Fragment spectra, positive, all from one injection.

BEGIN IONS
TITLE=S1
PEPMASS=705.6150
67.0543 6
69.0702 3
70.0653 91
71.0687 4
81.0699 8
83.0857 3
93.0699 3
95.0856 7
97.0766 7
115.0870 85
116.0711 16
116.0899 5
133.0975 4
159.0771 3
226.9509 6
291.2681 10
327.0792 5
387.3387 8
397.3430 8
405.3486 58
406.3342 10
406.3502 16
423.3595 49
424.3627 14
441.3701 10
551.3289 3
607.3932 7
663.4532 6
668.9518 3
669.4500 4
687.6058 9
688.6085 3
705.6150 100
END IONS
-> Likely formula C43H80N2O5 ([M+H]+, ion C43H81N2O5+). Class: Carboxylic acids and derivatives. RT = 24.1 min.
Peaks: 67.0543 C5H7+; 70.0653 C4H8N+; 81.0699 C6H9+; 95.0856 C7H11+; 97.0766 C5H9N2+; 115.0870 C5H11N2O+; 116.0711 C5H10NO2+; 291.2681 C20H35O+; 387.3387 C25H43N2O+; 397.3430 C23H45N2O3+; 405.3486 C25H45N2O2+; 406.3342 C25H44NO3+; 423.3595 C25H47N2O3+; 441.3701 C25H49N2O4+; 687.6058 C43H79N2O4+; 705.6150 precursor
Possible structures for C43H80N2O5 [M+H]+ (probability): 16% CCCCCCCCC=CCCCCCCCC(=O)OC(CCCCCCCC=CCCCCCCCC)CC(=O)NC(CCCN)C(=O)O (in silico); 84% none of these

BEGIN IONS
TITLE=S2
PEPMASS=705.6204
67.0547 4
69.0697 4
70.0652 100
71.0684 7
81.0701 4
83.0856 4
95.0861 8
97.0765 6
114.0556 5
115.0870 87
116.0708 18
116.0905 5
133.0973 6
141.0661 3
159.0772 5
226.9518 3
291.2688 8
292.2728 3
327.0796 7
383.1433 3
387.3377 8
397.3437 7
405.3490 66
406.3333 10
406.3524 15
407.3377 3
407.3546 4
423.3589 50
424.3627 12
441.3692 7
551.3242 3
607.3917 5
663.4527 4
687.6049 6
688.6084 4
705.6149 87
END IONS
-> Likely formula C43H80N2O5 ([M+H]+, ion C43H81N2O5+). This scan alone may not settle the call. RT = 24.1 min.
Peaks: 67.0547 C5H7+; 69.0697 C5H9+; 70.0652 C4H8N+; 81.0701 C6H9+; 95.0861 C7H11+; 97.0765 C5H9N2+; 114.0556 C5H8NO2+; 115.0870 C5H11N2O+; 116.0708 C5H10NO2+; 133.0973 C5H13N2O2+; 159.0772 C6H11N2O3+; 291.2688 C20H35O+; 387.3377 C25H43N2O+; 397.3437 C23H45N2O3+; 405.3490 C25H45N2O2+; 406.3333 C25H44NO3+; 423.3589 C25H47N2O3+; 441.3692 C25H49N2O4+; 687.6049 C43H79N2O4+; 705.6149 precursor
Possible structures for C43H80N2O5 [M+H]+ (probability): 13% CCCCCCCCC=CCCCCCCCC(=O)OC(CCCCCCCC=CCCCCCCCC)CC(=O)NC(CCCN)C(=O)O (in silico); 87% none of these

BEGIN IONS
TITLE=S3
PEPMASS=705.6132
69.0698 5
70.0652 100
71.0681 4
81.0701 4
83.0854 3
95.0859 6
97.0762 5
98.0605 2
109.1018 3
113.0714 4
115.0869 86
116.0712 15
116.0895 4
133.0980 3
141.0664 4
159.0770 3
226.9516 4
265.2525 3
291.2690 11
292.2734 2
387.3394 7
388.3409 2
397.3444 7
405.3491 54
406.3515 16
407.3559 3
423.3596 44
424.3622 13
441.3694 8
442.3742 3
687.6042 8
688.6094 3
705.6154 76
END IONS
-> Likely formula C43H80N2O5 ([M+H]+, ion C43H81N2O5+). RT = 24.2 min.
Peaks: 69.0698 C5H9+; 70.0652 C4H8N+; 95.0859 C7H11+; 97.0762 C5H9N2+; 115.0869 C5H11N2O+; 116.0712 C5H10NO2+; 291.2690 C20H35O+; 387.3394 C25H43N2O+; 397.3444 C23H45N2O3+; 405.3491 C25H45N2O2+; 423.3596 C25H47N2O3+; 441.3694 C25H49N2O4+; 687.6042 C43H79N2O4+; 705.6154 precursor
Possible structures for C43H80N2O5 [M+H]+ (probability): 16% CCCCCCCCC=CCCCCCCCC(=O)OC(CCCCCCCC=CCCCCCCCC)CC(=O)NC(CCCN)C(=O)O (in silico); 84% none of these

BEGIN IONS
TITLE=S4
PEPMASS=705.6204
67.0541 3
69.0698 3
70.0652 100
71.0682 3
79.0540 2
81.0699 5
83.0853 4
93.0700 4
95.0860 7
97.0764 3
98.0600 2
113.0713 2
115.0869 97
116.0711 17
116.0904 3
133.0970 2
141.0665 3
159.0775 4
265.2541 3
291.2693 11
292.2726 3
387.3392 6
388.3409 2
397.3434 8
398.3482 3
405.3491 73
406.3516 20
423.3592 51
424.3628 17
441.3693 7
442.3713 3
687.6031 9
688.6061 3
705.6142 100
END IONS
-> Likely formula C43H80N2O5 ([M+H]+, ion C43H81N2O5+). RT = 24.2 min.
Peaks: 70.0652 C4H8N+; 81.0699 C6H9+; 83.0853 C6H11+; 95.0860 C7H11+; 115.0869 C5H11N2O+; 116.0711 C5H10NO2+; 291.2693 C20H35O+; 387.3392 C25H43N2O+; 397.3434 C23H45N2O3+; 405.3491 C25H45N2O2+; 423.3592 C25H47N2O3+; 441.3693 C25H49N2O4+; 687.6031 C43H79N2O4+; 705.6142 precursor
Possible structures for C43H80N2O5 [M+H]+ (probability): 16% CCCCCCCCC=CCCCCCCCC(=O)OC(CCCCCCCC=CCCCCCCCC)CC(=O)NC(CCCN)C(=O)O (in silico); 84% none of these

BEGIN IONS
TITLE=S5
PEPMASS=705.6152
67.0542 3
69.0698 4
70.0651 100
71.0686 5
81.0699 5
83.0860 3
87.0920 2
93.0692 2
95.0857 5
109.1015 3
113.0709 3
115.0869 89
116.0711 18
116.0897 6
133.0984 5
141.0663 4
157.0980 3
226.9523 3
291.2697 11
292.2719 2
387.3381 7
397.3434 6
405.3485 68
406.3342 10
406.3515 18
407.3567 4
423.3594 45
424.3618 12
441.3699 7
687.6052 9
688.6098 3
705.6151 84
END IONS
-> Likely formula C43H80N2O5 ([M+H]+, ion C43H81N2O5+). RT = 24.3 min.
Peaks: 69.0698 C5H9+; 70.0651 C4H8N+; 81.0699 C6H9+; 95.0857 C7H11+; 115.0869 C5H11N2O+; 116.0711 C5H10NO2+; 133.0984 C5H13N2O2+; 291.2697 C20H35O+; 387.3381 C25H43N2O+; 397.3434 C23H45N2O3+; 405.3485 C25H45N2O2+; 406.3342 C25H44NO3+; 423.3594 C25H47N2O3+; 441.3699 C25H49N2O4+; 687.6052 C43H79N2O4+; 705.6151 precursor
Possible structures for C43H80N2O5 [M+H]+ (probability): 16% CCCCCCCCC=CCCCCCCCC(=O)OC(CCCCCCCC=CCCCCCCCC)CC(=O)NC(CCCN)C(=O)O (in silico); 84% none of these

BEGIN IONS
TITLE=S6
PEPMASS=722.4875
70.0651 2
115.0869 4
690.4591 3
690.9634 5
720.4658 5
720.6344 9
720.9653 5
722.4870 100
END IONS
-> Neutral losses: CH4O to 690.4591. Small ions: 115.0869 C5H11N2O+, 70.0651 C4H8N+. No confident formula. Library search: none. RT = 24.3 min

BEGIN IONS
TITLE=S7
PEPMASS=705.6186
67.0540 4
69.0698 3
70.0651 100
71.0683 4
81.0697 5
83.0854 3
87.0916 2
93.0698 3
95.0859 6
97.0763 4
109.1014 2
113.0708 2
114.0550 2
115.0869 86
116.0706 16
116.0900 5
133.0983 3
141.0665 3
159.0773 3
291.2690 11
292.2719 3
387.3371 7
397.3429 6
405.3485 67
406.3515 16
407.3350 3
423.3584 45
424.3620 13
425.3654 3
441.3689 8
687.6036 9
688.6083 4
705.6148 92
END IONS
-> Likely formula C43H80N2O5 ([M+H]+, ion C43H81N2O5+). RT = 24.3 min.
Peaks: 70.0651 C4H8N+; 81.0697 C6H9+; 95.0859 C7H11+; 97.0763 C5H9N2+; 115.0869 C5H11N2O+; 116.0706 C5H10NO2+; 291.2690 C20H35O+; 387.3371 C25H43N2O+; 397.3429 C23H45N2O3+; 405.3485 C25H45N2O2+; 423.3584 C25H47N2O3+; 441.3689 C25H49N2O4+; 687.6036 C43H79N2O4+; 705.6148 precursor
Possible structures for C43H80N2O5 [M+H]+ (probability): 16% CCCCCCCCC=CCCCCCCCC(=O)OC(CCCCCCCC=CCCCCCCCC)CC(=O)NC(CCCN)C(=O)O (in silico); 84% none of these

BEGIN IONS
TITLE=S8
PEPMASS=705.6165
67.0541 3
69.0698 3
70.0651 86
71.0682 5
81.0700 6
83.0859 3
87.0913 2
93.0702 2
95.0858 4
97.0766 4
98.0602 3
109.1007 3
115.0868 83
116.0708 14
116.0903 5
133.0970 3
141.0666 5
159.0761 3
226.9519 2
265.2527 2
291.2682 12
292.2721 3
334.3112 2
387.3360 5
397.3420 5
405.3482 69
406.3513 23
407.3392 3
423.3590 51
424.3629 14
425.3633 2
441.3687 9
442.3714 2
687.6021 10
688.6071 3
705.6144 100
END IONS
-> Likely formula C43H80N2O5 ([M+H]+, ion C43H81N2O5+). RT = 24.3 min.
Peaks: 70.0651 C4H8N+; 81.0700 C6H9+; 95.0858 C7H11+; 97.0766 C5H9N2+; 115.0868 C5H11N2O+; 116.0708 C5H10NO2+; 141.0666 C6H9N2O2+; 291.2682 C20H35O+; 387.3360 C25H43N2O+; 397.3420 C23H45N2O3+; 405.3482 C25H45N2O2+; 423.3590 C25H47N2O3+; 441.3687 C25H49N2O4+; 687.6021 C43H79N2O4+; 705.6144 precursor
Possible structures for C43H80N2O5 [M+H]+ (probability): 16% CCCCCCCCC=CCCCCCCCC(=O)OC(CCCCCCCC=CCCCCCCCC)CC(=O)NC(CCCN)C(=O)O (in silico); 84% none of these

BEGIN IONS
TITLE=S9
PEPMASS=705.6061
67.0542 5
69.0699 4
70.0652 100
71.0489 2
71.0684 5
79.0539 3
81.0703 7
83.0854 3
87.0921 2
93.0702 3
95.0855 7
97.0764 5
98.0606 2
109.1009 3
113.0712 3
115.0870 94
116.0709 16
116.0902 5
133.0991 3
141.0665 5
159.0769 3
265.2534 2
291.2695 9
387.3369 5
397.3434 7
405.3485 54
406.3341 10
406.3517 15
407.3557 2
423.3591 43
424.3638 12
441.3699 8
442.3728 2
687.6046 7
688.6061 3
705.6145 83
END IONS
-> Small ions: 116.0709 C5H10NO2+, 115.0870 C5H11N2O+, 95.0855 C7H11+, 81.0703 C6H9+, 70.0652 C4H8N+. No confident formula. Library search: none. RT = 24.3 min

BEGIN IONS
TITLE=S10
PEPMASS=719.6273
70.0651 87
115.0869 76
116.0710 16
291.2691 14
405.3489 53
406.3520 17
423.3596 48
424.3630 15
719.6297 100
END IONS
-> Likely formula C44H82N2O5 ([M+H]+, ion C44H83N2O5+). RT = 24.3 min.
Peaks: 70.0651 C4H8N+; 115.0869 C5H11N2O+; 116.0710 C5H10NO2+; 291.2691 C20H35O+; 405.3489 C25H45N2O2+; 423.3596 C25H47N2O3+; 719.6297 precursor
Possible structures for C44H82N2O5 [M+H]+ (probability): 13% CCCCCCCCC=CC(CCCCCCCCC(=O)NC(CCCN)C(=O)O)OC(=O)CCCCCCCC=CCCCCCCCCC; 6% CCCCCCCCC=CCCCCCCCC(CC(=O)NC(CCCN)C(=O)O)OC(=O)CCCCCCCC=CCCCCCCCCC (in silico); 81% none of these

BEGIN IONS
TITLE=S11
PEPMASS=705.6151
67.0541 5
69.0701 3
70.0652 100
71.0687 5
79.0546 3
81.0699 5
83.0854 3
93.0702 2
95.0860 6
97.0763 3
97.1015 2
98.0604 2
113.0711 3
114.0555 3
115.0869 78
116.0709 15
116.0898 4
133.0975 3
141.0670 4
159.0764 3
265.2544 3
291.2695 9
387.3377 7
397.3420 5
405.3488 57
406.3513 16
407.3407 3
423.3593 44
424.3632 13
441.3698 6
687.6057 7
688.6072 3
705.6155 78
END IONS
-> Likely formula C43H80N2O5 ([M+H]+, ion C43H81N2O5+). RT = 24.4 min.
Peaks: 67.0541 C5H7+; 70.0652 C4H8N+; 81.0699 C6H9+; 95.0860 C7H11+; 115.0869 C5H11N2O+; 116.0709 C5H10NO2+; 291.2695 C20H35O+; 387.3377 C25H43N2O+; 397.3420 C23H45N2O3+; 405.3488 C25H45N2O2+; 423.3593 C25H47N2O3+; 441.3698 C25H49N2O4+; 687.6057 C43H79N2O4+; 705.6155 precursor
Possible structures for C43H80N2O5 [M+H]+ (probability): 16% CCCCCCCCC=CCCCCCCCC(=O)OC(CCCCCCCC=CCCCCCCCC)CC(=O)NC(CCCN)C(=O)O (in silico); 84% none of these

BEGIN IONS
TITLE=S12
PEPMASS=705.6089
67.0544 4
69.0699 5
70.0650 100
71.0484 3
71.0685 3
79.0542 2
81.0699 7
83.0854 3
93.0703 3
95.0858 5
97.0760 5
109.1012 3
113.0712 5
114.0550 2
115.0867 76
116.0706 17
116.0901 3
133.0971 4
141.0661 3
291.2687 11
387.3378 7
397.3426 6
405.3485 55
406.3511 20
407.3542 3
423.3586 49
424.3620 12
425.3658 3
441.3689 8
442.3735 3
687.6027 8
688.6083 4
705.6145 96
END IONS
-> Likely formula C43H80N2O5 ([M+H]+, ion C43H81N2O5+). RT = 24.4 min.
Peaks: 69.0699 C5H9+; 70.0650 C4H8N+; 81.0699 C6H9+; 95.0858 C7H11+; 97.0760 C5H9N2+; 113.0712 C5H9N2O+; 115.0867 C5H11N2O+; 116.0706 C5H10NO2+; 291.2687 C20H35O+; 387.3378 C25H43N2O+; 397.3426 C23H45N2O3+; 405.3485 C25H45N2O2+; 423.3586 C25H47N2O3+; 441.3689 C25H49N2O4+; 687.6027 C43H79N2O4+; 705.6145 precursor
Possible structures for C43H80N2O5 [M+H]+ (probability): 16% CCCCCCCCC=CCCCCCCCC(=O)OC(CCCCCCCC=CCCCCCCCC)CC(=O)NC(CCCN)C(=O)O (in silico); 84% none of these

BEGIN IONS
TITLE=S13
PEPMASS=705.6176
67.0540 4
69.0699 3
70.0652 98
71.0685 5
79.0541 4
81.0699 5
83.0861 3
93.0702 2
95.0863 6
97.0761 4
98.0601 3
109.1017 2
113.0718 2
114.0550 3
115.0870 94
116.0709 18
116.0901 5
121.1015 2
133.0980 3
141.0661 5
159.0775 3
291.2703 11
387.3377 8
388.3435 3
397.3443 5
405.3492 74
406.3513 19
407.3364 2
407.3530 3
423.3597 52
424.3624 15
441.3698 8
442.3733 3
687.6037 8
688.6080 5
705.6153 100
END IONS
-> Likely formula C43H80N2O5 ([M+H]+, ion C43H81N2O5+). RT = 24.4 min.
Peaks: 70.0652 C4H8N+; 81.0699 C6H9+; 95.0863 C7H11+; 115.0870 C5H11N2O+; 116.0709 C5H10NO2+; 141.0661 C6H9N2O2+; 291.2703 C20H35O+; 387.3377 C25H43N2O+; 397.3443 C23H45N2O3+; 405.3492 C25H45N2O2+; 423.3597 C25H47N2O3+; 441.3698 C25H49N2O4+; 687.6037 C43H79N2O4+; 705.6153 precursor
Possible structures for C43H80N2O5 [M+H]+ (probability): 16% CCCCCCCCC=CCCCCCCCC(=O)OC(CCCCCCCC=CCCCCCCCC)CC(=O)NC(CCCN)C(=O)O (in silico); 84% none of these

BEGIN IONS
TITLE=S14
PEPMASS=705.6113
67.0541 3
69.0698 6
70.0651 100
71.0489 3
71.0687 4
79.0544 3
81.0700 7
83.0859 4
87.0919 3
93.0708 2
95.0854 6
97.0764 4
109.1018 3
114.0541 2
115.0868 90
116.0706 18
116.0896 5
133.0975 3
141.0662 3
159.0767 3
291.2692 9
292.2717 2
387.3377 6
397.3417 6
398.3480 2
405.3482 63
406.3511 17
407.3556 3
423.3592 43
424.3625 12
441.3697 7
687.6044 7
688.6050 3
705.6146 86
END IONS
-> Likely formula C43H80N2O5 ([M+H]+, ion C43H81N2O5+). RT = 24.4 min.
Peaks: 69.0698 C5H9+; 70.0651 C4H8N+; 81.0700 C6H9+; 95.0854 C7H11+; 97.0764 C5H9N2+; 115.0868 C5H11N2O+; 116.0706 C5H10NO2+; 291.2692 C20H35O+; 387.3377 C25H43N2O+; 397.3417 C23H45N2O3+; 405.3482 C25H45N2O2+; 423.3592 C25H47N2O3+; 441.3697 C25H49N2O4+; 687.6044 C43H79N2O4+; 705.6146 precursor
Possible structures for C43H80N2O5 [M+H]+ (probability): 16% CCCCCCCCC=CCCCCCCCC(=O)OC(CCCCCCCC=CCCCCCCCC)CC(=O)NC(CCCN)C(=O)O (in silico); 84% none of these

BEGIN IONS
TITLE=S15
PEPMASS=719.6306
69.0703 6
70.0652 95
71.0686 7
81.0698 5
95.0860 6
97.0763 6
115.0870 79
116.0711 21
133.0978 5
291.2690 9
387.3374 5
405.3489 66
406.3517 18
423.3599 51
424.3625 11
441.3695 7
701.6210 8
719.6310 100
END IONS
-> Likely formula C44H82N2O5 ([M+H]+, ion C44H83N2O5+). RT = 24.6 min.
Peaks: 69.0703 C5H9+; 70.0652 C4H8N+; 81.0698 C6H9+; 95.0860 C7H11+; 97.0763 C5H9N2+; 115.0870 C5H11N2O+; 116.0711 C5H10NO2+; 133.0978 C5H13N2O2+; 291.2690 C20H35O+; 387.3374 C25H43N2O+; 405.3489 C25H45N2O2+; 423.3599 C25H47N2O3+; 441.3695 C25H49N2O4+; 701.6210 C44H81N2O4+; 719.6310 precursor
Possible structures for C44H82N2O5 [M+H]+ (probability): 13% CCCCCCCCC=CC(CCCCCCCCC(=O)NC(CCCN)C(=O)O)OC(=O)CCCCCCCC=CCCCCCCCCC; 6% CCCCCCCCC=CCCCCCCCC(CC(=O)NC(CCCN)C(=O)O)OC(=O)CCCCCCCC=CCCCCCCCCC (in silico); 81% none of these

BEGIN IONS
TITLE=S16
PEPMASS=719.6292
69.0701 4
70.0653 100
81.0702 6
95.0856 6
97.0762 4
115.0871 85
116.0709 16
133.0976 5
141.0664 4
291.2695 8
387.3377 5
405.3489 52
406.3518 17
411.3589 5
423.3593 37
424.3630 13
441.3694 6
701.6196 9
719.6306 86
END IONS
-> Likely formula C44H82N2O5 ([M+H]+, ion C44H83N2O5+). RT = 24.6 min.
Peaks: 69.0701 C5H9+; 70.0653 C4H8N+; 81.0702 C6H9+; 95.0856 C7H11+; 97.0762 C5H9N2+; 115.0871 C5H11N2O+; 116.0709 C5H10NO2+; 133.0976 C5H13N2O2+; 141.0664 C6H9N2O2+; 291.2695 C20H35O+; 387.3377 C25H43N2O+; 405.3489 C25H45N2O2+; 411.3589 C24H47N2O3+; 423.3593 C25H47N2O3+; 441.3694 C25H49N2O4+; 701.6196 C44H81N2O4+; 719.6306 precursor
Possible structures for C44H82N2O5 [M+H]+ (probability): 13% CCCCCCCCC=CC(CCCCCCCCC(=O)NC(CCCN)C(=O)O)OC(=O)CCCCCCCC=CCCCCCCCCC; 6% CCCCCCCCC=CCCCCCCCC(CC(=O)NC(CCCN)C(=O)O)OC(=O)CCCCCCCC=CCCCCCCCCC (in silico); 81% none of these

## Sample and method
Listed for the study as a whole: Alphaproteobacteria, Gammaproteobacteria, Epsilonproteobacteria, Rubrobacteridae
MS platform: maXis
Method: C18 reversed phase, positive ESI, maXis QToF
Extract: acetone extract of biomass
Material: bacterial cells
Study: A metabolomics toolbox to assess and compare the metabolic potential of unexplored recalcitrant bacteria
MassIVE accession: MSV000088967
